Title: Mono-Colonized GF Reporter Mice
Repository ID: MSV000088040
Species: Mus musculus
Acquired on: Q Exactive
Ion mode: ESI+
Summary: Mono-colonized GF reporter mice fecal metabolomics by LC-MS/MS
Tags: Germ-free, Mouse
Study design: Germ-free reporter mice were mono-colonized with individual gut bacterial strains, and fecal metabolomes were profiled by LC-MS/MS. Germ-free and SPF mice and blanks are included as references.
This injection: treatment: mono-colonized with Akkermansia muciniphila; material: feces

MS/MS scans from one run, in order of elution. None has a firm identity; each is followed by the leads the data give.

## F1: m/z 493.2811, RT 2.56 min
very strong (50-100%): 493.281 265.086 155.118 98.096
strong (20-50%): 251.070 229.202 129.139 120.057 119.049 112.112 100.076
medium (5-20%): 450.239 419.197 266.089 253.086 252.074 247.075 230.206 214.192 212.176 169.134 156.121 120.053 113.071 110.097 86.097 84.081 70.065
Tentatively O=C1C2c3cc(ccc3OC2c2ccc(O)cc2)C2CC(O)=NCCCN1CCCCNCCCN2 or a related isomer (C28H36N4O4, [M+H]+). Class: 2-arylbenzofuran flavonoids.
Candidates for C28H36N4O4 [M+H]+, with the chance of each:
O=C1C2c3cc(ccc3OC2c2ccc(O)cc2)C2CC(O)=NCCCN1CCCCNCCCN2: 0.37
O=C1CC2NCCCCNCCCN(CCCN1)C(=O)C1c3cc2ccc3OC1c1ccc(O)cc1: 0.08
O=C1CC2NCCCNCCCCN(CCCN1)C(=O)C=Cc1ccc(O)c(c1)Oc1ccc2cc1: 0.08
O=C1CC2NCCCNCCCCN(CCCN1)C(=O)C1c3c(cccc32)OC1c1ccc(O)cc1: 0.06
something else: 0.41
Peak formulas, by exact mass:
493.281 C28H37N4O4+ precursor
450.239 C26H32N3O4+ loss of C2H5N
419.197 C25H27N2O4+ loss of C3H10N2
265.086 C17H13O3+
253.086 C16H13O3+
251.070 C16H11O3+
247.075 C17H11O2+
229.202 C11H25N4O+
214.192 C11H24N3O+
212.176 C11H22N3O+
169.134 C9H17N2O+
155.118 C8H15N2O+
129.139 C7H17N2+
120.057 C8H8O+•
119.049 C8H7O+
113.071 C5H9N2O+
112.112 C7H14N+
110.097 C7H12N+
100.076 C5H10NO+
98.096 C6H12N+
86.097 C5H12N+
84.081 C5H10N+
70.065 C4H8N+

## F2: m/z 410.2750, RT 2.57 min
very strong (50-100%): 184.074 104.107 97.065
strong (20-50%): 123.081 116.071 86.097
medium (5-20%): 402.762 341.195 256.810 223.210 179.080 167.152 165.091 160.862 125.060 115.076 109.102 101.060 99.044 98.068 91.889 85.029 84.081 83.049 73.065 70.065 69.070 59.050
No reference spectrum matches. Formula: undetermined. By mass alone: 125.060 C7H9O2+, 123.081 C8H11O+, 116.071 C5H10NO2+, 115.076 C6H11O2+, 109.102 C8H13+, 104.107 C5H14NO+, 101.060 C5H9O2+, 97.065 C6H9O+, 86.097 C5H12N+, 85.029 C4H5O2+, 84.081 C5H10N+, 73.065 C4H9O+, 70.065 C4H8N+, 69.070 C5H9+, 59.050 C3H7O+. Commonly read as 104.107 (choline), 84.081 (lysine or pipecolate immonium), 70.065 (proline immonium), though other structures fit.

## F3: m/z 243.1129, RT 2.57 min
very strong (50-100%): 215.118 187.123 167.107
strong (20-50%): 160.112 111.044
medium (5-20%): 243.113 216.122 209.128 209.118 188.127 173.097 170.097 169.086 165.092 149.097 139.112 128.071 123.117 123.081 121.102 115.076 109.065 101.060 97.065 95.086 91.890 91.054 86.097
Tentative composition C14H15N2O2+.
Peak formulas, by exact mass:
243.113 C14H15N2O2+ precursor
215.118 C13H15N2O+ loss of CO
187.123 C12H15N2+ loss of C2O2
173.097 C12H13O+ loss of C2H2N2O
170.097 C12H12N+ loss of C2H3NO2
165.092 C10H13O2+ loss of C4H2N2
160.112 C11H14N+ loss of C3HNO2
149.097 C10H13O+ loss of C4H2N2O
128.071 C6H10NO2+
123.081 C8H11O+
115.076 C6H11O2+
111.044 C6H7O2+
109.065 C7H9O+
101.060 C5H9O2+
97.065 C6H9O+
95.086 C7H11+
91.054 C7H7+

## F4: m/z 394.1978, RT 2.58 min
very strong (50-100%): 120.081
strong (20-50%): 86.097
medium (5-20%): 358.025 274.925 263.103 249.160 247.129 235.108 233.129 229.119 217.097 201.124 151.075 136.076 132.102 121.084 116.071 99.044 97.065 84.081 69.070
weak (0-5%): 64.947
Ion C19H28N3O6+, likely [M+H]+ of C19H27N3O6; structure open. Class: Polypeptides.
Candidates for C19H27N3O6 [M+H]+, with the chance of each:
Phe-Asp-Ile, CCC(C)C(NC(=O)C(CC(=O)O)NC(=O)C(N)Cc1ccccc1)C(=O)O: 0.19
Phe-Asp-Leu, CC(C)CC(NC(=O)C(CC(=O)O)NC(=O)C(N)Cc1ccccc1)C(=O)O: 0.13
something else: 0.68
Peak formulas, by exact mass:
263.103 C13H15N2O4+
249.160 C14H21N2O2+
247.129 C10H19N2O5+
235.108 C12H15N2O3+
233.129 C13H17N2O2+
229.119 C10H17N2O4+
217.097 C12H13N2O2+
201.124 C9H17N2O3+
151.075 C9H11O2+
136.076 C8H10NO+
132.102 C6H14NO2+
120.081 C8H10N+
116.071 C5H10NO2+
99.044 C5H7O2+
97.065 C6H9O+
86.097 C5H12N+
84.081 C5H10N+
69.070 C5H9+

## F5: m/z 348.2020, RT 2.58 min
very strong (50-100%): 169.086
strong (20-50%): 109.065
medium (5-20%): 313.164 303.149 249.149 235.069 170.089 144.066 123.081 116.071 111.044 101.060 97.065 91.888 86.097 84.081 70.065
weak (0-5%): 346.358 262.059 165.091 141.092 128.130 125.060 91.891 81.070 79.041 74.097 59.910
Ion C16H30NO7+, likely [M+NH4]+ of C16H26O7; structure open.
Peak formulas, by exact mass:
313.164 C16H25O6+ loss of H2O + NH3
249.149 C15H21O3+ loss of CH9NO4
169.086 C9H13O3+
165.091 C10H13O2+
141.092 C8H13O2+
125.060 C7H9O2+
123.081 C8H11O+
111.044 C6H7O2+
109.065 C7H9O+
101.060 C5H9O2+
97.065 C6H9O+
81.070 C6H9+

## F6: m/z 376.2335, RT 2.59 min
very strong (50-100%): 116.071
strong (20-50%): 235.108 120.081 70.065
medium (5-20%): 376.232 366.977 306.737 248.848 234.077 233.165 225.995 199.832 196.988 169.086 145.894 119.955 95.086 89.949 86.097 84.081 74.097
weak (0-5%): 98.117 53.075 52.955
The ion is C18H34NO7+. This scan alone may not settle the call.
Peak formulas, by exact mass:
376.232 C18H34NO7+ precursor
169.086 C9H13O3+
95.086 C7H11+

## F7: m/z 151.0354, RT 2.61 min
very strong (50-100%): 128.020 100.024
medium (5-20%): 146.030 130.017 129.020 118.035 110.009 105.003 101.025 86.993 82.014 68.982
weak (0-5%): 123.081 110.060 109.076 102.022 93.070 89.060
Probably not a sample metabolite as such: magnesium adduct ion, MgC5H7N2O2+.

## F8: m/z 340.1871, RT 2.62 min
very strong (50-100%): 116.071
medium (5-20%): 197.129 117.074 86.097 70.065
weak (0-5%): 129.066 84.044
Tentatively CCC(C)C(NC(=O)C1CCC(=O)N1)C(=O)N1CCCC1C(=O)O or a related isomer (C16H25N3O5, [M+H]+).
Candidates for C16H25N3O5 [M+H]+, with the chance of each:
CCC(C)C(NC(=O)C1CCC(=O)N1)C(=O)N1CCCC1C(=O)O: 0.60
CC(C)CC(NC(=O)C1CCC(=O)N1)C(=O)N1CCCC1C(=O)O: 0.11
something else: 0.29
Peak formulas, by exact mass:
197.129 C10H17N2O2+
129.066 C5H9N2O2+
116.071 C5H10NO2+
86.097 C5H12N+
70.065 C4H8N+

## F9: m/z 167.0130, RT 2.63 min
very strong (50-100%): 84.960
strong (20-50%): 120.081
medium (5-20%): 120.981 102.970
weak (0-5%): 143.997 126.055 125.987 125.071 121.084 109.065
Probably not a sample metabolite as such: calcium adduct ion, CaC5H7N2O2+.

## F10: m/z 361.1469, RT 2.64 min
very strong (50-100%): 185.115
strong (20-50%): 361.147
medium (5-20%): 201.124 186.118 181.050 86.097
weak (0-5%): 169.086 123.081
Ion C14H26NaO9+, likely [M+Na]+ of C14H26O9; structure open.
Candidates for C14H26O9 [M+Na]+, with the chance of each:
CCCCOCCOCCOC1OC(C(=O)O)C(O)C(O)C1O (in silico): 0.15
something else: 0.85
Peak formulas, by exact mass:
361.147 C14H26NaO9+ precursor
185.115 C8H18NaO3+
181.050 C9H9O4+

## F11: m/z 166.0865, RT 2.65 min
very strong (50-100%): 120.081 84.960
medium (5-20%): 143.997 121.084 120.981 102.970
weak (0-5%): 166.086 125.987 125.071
The ion is C9H12NO2+. May be an in-source fragment. Some main peaks are unassigned, so the spectrum may be mixed.

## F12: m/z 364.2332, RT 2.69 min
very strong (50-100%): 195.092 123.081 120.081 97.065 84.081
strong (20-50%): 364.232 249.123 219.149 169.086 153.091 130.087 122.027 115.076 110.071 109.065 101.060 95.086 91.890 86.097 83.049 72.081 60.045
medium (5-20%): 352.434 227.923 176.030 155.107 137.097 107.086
The ion is C17H34NO7+. This scan alone may not settle the call.
Peak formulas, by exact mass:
364.232 C17H34NO7+ precursor
169.086 C9H13O3+
155.107 C9H15O2+
153.091 C9H13O2+
137.097 C9H13O+
123.081 C8H11O+
115.076 C6H11O2+
109.065 C7H9O+
107.086 C8H11+
101.060 C5H9O2+
97.065 C6H9O+
95.086 C7H11+
83.049 C5H7O+

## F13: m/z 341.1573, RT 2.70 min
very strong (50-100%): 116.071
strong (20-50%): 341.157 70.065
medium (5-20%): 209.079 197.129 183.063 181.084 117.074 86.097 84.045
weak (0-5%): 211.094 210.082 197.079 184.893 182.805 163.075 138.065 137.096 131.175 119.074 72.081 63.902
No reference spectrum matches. Formula: undetermined. By mass alone: 116.071 C5H10NO2+, 86.097 C5H12N+, 84.045 C4H6NO+, 70.065 C4H8N+. Commonly read as 70.065 (proline immonium), though other structures fit.

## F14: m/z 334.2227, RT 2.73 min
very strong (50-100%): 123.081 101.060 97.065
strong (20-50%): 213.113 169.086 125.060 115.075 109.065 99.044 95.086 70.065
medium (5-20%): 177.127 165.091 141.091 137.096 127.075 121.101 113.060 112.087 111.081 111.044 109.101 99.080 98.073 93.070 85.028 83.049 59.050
Tentative composition C16H32NO6+.
Peak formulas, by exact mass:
177.127 C12H17O+
169.086 C9H13O3+
165.091 C10H13O2+
141.091 C8H13O2+
137.096 C9H13O+
127.075 C7H11O2+
125.060 C7H9O2+
123.081 C8H11O+
121.101 C9H13+
115.075 C6H11O2+
113.060 C6H9O2+
111.081 C7H11O+
111.044 C6H7O2+
109.101 C8H13+
109.065 C7H9O+
101.060 C5H9O2+
99.080 C6H11O+
99.044 C5H7O2+
97.065 C6H9O+
95.086 C7H11+
93.070 C7H9+
85.028 C4H5O2+
83.049 C5H7O+
59.050 C3H7O+

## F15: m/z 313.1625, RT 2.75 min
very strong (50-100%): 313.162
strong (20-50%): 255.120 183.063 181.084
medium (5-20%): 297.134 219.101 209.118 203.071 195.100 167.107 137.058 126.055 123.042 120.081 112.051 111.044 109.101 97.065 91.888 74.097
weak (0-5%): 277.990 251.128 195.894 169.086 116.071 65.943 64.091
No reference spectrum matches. Formula: undetermined. By mass alone: 126.055 C6H8NO2+, 120.081 C8H10N+, 116.071 C5H10NO2+, 112.051 C4H6N3O+, 111.044 C6H7O2+, 109.101 C8H13+, 97.065 C6H9O+, 74.097 C4H12N+. Commonly read as 120.081 (phenylalanine immonium), though other structures fit.

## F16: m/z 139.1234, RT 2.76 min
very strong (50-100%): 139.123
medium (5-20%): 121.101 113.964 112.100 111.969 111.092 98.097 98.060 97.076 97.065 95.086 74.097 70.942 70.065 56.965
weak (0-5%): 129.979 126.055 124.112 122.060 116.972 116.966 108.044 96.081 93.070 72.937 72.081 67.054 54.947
Tentative composition C8H15N2+. This spectrum alone may not be enough to confirm it.

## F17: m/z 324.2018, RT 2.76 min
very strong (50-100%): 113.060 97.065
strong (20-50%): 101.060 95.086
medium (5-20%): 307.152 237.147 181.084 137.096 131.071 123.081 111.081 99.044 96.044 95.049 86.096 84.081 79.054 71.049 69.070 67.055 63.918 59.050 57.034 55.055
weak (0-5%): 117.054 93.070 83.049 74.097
Ion C14H30NO7+, likely [M+NH4]+ of C14H26O7; structure open.
Peak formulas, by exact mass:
137.096 C9H13O+
131.071 C6H11O3+
123.081 C8H11O+
117.054 C5H9O3+
113.060 C6H9O2+
111.081 C7H11O+
101.060 C5H9O2+
99.044 C5H7O2+
97.065 C6H9O+
95.086 C7H11+
95.049 C6H7O+
93.070 C7H9+
83.049 C5H7O+
79.054 C6H7+
71.049 C4H7O+
69.070 C5H9+
67.055 C5H7+
59.050 C3H7O+
57.034 C3H5O+
55.055 C4H7+

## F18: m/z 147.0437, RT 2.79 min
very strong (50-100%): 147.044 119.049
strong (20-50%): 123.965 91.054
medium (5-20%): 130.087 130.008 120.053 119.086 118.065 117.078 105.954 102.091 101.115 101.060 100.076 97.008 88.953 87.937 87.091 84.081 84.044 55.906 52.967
The ion is C9H7O2+.

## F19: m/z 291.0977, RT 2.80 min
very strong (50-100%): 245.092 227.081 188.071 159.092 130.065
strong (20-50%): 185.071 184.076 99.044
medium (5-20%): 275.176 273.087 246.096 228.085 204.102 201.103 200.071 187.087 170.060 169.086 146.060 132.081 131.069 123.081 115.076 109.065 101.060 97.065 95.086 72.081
[M+H]+ of C14H14N2O5; best candidate, uncertain: Malonyltryptophan, O=C(O)CC(=O)NC(Cc1c[nH]c2ccccc12)C(=O)O. Class: Carboxylic acids and derivatives.
Candidates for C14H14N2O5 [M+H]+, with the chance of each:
Malonyltryptophan, O=C(O)CC(=O)NC(Cc1c[nH]c2ccccc12)C(=O)O: 0.51
something else: 0.49
Peak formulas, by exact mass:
273.087 C14H13N2O4+ loss of H2O
245.092 C13H13N2O3+ loss of CH2O2
227.081 C13H11N2O2+ loss of CH2O2 + H2O
204.102 C12H14NO2+ loss of C2HNO3
201.103 C12H13N2O+ loss of C2H2O4
200.071 C12H10NO2+ loss of C2H5NO3
188.071 C11H10NO2+
187.087 C11H11N2O+
185.071 C11H9N2O+
184.076 C12H10NO+
170.060 C11H8NO+
159.092 C10H11N2+
146.060 C9H8NO+
132.081 C9H10N+
130.065 C9H8N+
123.081 C8H11O+
115.076 C6H11O2+
109.065 C7H9O+
101.060 C5H9O2+
99.044 C5H7O2+
97.065 C6H9O+
95.086 C7H11+
72.081 C4H10N+
